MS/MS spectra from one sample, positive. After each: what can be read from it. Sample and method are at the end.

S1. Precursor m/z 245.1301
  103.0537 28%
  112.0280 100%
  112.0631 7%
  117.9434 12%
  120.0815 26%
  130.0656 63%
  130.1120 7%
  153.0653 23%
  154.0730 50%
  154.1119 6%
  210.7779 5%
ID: Composition C14H17N2O2+; not identified further. Likely class: Carboxylic acids and derivatives. Observed at 123 s.
Assigned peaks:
  103.0537 C8H7+
  120.0815 C8H10N+
  130.0656 C9H8N+
  153.0653 C7H9N2O2+
  154.0730 C7H10N2O2+•

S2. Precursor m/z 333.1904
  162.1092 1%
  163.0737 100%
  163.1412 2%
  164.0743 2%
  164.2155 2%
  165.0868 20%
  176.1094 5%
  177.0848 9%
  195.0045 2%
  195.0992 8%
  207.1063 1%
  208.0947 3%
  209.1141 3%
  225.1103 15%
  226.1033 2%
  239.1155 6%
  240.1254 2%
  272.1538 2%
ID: C12H25N6O5+; most likely C12H24N6O5 as [M+H]+. No structure assigned. This scan alone may not settle the call. Observed at 128 s.
Assigned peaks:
  163.0737 C8H9N3O+•
  225.1103 C10H15N3O3+•
Possible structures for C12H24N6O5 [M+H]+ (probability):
  COCN(COC)c1nc(NCO)nc(N(COC)COC)n1, p=42%
  COCNc1nc(N(CO)COC)nc(N(COC)COC)n1, p=27%
  not listed, p=31%

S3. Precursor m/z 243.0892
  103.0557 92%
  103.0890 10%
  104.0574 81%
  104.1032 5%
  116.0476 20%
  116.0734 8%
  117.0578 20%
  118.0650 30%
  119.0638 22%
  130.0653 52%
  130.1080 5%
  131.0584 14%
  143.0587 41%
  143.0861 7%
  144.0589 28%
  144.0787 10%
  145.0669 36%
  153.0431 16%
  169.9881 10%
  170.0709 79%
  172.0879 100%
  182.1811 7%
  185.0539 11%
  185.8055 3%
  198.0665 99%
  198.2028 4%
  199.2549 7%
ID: [M+H]+ of C12H10N4O2; best candidate, uncertain: lumichrome, Cc1cc2nc3[nH]c(=O)[nH]c(=O)c3nc2cc1C. Likely class: Pteridines and derivatives. Observed at 133 s.
Assigned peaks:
  117.0578 C8H7N+•
  118.0650 C8H8N+
  130.0653 C9H8N+
  170.0709 C10H8N3+
  172.0879 C10H10N3+
  198.0665 C11H8N3O+
Possible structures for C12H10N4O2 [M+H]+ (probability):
  lumichrome, Cc1cc2nc3[nH]c(=O)[nH]c(=O)c3nc2cc1C, p=61%
  6,8-dimethyl-1H-benzo[g]pteridine-2,4-dione, Cc1cc(C)c2nc3c(=O)[nH]c(=O)[nH]c3nc2c1, p=4%
  6,7-dimethyl-1H-benzo[g]pteridine-2,4-dione, Cc1ccc2nc3[nH]c(=O)[nH]c(=O)c3nc2c1C, p=4%
  not listed, p=31%

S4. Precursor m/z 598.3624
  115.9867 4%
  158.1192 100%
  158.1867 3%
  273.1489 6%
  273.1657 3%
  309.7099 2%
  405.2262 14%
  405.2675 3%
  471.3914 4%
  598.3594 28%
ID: Best ion formula, uncertain: C31H52NO10+. Much of the strong signal is not assigned to this ion. Observed at 134 s.

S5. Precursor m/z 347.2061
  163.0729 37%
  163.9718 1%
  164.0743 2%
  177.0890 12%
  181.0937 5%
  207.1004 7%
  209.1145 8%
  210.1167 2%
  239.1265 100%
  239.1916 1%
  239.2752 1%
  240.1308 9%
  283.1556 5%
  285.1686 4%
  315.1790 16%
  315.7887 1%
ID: [M+H]+ of C13H26N6O5; best candidate, uncertain: COCNc1nc(N(COC)COC)nc(N(COC)COC)n1. Likely class: Triazines. Observed at 143 s.
Assigned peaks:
  163.0729 C6H7N6+
  181.0937 C4H13N4O4+
  239.1265 C11H17N3O3+•
  315.1790 C12H23N6O4+
Possible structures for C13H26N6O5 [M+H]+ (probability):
  COCNc1nc(N(COC)COC)nc(N(COC)COC)n1, p=68%
  not listed, p=32%

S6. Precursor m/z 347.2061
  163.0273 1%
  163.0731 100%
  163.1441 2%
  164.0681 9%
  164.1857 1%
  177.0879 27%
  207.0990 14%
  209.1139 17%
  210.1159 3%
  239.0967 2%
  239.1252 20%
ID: [M+H]+ of C13H26N6O5; best candidate, uncertain: COCNc1nc(N(COC)COC)nc(N(COC)COC)n1. Likely class: Triazines. Observed at 143 s.
Assigned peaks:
  163.0731 C6H7N6+
  207.0990 C10H13N3O2+•
  209.1139 C7H17N2O5+
  239.1252 C11H17N3O3+•
Possible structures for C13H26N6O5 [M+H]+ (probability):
  COCNc1nc(N(COC)COC)nc(N(COC)COC)n1, p=68%
  not listed, p=32%

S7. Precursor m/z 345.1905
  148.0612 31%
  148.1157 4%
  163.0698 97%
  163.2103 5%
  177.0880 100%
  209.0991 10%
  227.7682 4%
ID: Best ion formula, uncertain: C13H25N6O5+. May be an in-source fragment. Observed at 145 s.

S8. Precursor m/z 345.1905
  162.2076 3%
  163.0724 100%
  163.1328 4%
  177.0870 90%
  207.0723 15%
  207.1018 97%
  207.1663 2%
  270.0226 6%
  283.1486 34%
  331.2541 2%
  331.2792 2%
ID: Best ion formula, uncertain: C13H25N6O5+. May be an in-source fragment. Observed at 146 s.
Assigned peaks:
  163.0724 C6H7N6+
  163.1328 C8H19O3+
  207.0723 C5H11N4O5+

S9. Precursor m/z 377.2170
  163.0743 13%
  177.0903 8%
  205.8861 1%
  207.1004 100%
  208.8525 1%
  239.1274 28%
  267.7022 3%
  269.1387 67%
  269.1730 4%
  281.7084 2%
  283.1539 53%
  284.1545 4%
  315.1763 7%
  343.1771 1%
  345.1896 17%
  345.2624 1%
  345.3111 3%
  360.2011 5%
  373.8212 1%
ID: Likely COCN(CO)c1nc(N(COC)COC)nc(N(COC)COC)n1 (C14H28N6O6, [M+H]+). Likely class: Organonitrogen compounds. Observed at 148 s.
Assigned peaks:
  163.0743 C10H11O2+
  283.1539 C13H21N3O4+•
  315.1763 C12H23N6O4+
  345.1896 C13H25N6O5+
Possible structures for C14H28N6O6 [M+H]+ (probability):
  COCN(CO)c1nc(N(COC)COC)nc(N(COC)COC)n1, p=77%
  COCN(COC)c1nc(N(COC)COC)nc(N(COC)OC)n1, p=5%
  not listed, p=18%

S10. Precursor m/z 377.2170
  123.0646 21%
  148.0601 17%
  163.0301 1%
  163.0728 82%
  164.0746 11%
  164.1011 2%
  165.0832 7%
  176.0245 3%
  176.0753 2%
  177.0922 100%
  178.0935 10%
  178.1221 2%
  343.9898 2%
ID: Likely COCN(CO)c1nc(N(COC)COC)nc(N(COC)COC)n1 (C14H28N6O6, [M+H]+). Observed at 148 s.
Assigned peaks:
  123.0646 C4H11O4+
  148.0601 C5H10NO4+
  163.0728 C6H7N6+
Possible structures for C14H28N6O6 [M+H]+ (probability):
  COCN(CO)c1nc(N(COC)COC)nc(N(COC)COC)n1, p=77%
  COCN(COC)c1nc(N(COC)COC)nc(N(COC)OC)n1, p=5%
  not listed, p=18%

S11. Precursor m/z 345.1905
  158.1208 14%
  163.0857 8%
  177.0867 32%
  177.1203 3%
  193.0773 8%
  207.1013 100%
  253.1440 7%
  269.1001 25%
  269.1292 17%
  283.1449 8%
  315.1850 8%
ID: Best ion formula, uncertain: C13H25N6O5+. May be an in-source fragment. Observed at 148 s.
Assigned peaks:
  163.0857 C9H11N2O+
  269.1001 C11H15N3O5+•

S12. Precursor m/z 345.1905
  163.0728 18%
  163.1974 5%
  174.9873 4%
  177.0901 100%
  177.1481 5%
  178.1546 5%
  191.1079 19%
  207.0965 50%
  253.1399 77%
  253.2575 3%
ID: Best ion formula, uncertain: C13H25N6O5+. May be an in-source fragment. Observed at 148 s.
Assigned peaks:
  163.0728 C6H7N6+
  177.1481 C9H21O3+
  178.1546 C7H20N3O2+
  207.0965 C7H15N2O5+
  253.1399 C10H17N6O2+

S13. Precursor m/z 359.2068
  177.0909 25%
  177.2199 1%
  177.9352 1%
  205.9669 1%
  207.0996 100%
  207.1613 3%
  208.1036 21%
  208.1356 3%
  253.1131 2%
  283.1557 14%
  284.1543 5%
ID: Composition C14H27N6O5+; not identified further. Likely class: Organonitrogen compounds. Observed at 167 s.
Assigned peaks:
  207.0996 C10H13N3O2+•
Possible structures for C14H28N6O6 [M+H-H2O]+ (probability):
  COCN(CO)c1nc(N(COC)COC)nc(N(COC)COC)n1, p=30%
  not listed, p=70%

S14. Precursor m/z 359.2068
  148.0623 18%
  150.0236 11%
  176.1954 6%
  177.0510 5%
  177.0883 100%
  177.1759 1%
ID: Composition C14H27N6O5+; not identified further. Likely class: Organonitrogen compounds. This scan alone may not settle the call. Observed at 168 s.
Assigned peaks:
  148.0623 C6H6N5+
  177.0883 C7H9N6+
Possible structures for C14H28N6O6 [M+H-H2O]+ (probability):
  COCN(CO)c1nc(N(COC)COC)nc(N(COC)COC)n1, p=30%
  not listed, p=70%

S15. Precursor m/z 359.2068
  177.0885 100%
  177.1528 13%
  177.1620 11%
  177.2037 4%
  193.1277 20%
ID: Composition C14H27N6O5+; not identified further. Likely class: Organonitrogen compounds. This scan alone may not settle the call. Observed at 170 s.
Assigned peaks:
  177.0885 C7H9N6+
  193.1277 C6H17N4O3+
Possible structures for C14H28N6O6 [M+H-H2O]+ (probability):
  COCN(CO)c1nc(N(COC)COC)nc(N(COC)COC)n1, p=30%
  not listed, p=70%

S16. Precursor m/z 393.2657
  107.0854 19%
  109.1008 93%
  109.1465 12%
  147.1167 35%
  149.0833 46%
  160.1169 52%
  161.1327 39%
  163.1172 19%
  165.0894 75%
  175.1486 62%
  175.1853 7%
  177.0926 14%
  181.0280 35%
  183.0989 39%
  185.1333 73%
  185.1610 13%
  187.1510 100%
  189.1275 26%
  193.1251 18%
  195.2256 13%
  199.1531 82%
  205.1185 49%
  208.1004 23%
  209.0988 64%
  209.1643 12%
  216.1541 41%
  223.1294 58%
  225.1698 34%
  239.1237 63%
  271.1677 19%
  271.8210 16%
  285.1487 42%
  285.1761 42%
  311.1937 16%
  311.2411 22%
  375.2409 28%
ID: Best ion formula, uncertain: C23H37O5+. Much of the strong signal is not assigned to this ion. Observed at 170 s.

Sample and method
Sample origin: Salinispora mooreana
Acquired on: 6520 Quadrupole Time-of-Flight LC/MS
Strain: CNY_646
Time: day 12
Medium: A1 medium
Setting: isolation site: Red sea
Extract: ethyl acetate
Title: Salinispora chemotyping project
MassIVE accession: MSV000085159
